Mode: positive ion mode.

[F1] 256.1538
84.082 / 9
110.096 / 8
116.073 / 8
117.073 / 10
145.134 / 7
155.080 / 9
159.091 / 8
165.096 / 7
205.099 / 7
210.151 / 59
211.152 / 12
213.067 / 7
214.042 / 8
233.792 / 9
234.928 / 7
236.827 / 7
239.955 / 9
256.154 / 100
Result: Best ion formula, uncertain: C13H22NO4+. This ion alone may not settle the call. Retention 46 s.

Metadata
Species: Homo sapiens
Mass spectrometer: impact
Sample metadata: time: day 6; extract: ethanol-water (9:1); method: C18 reverse phase, ESI positive, Maxis Impact HD; material: feces; clinical group: healthy
Title: Malawi Legume Study
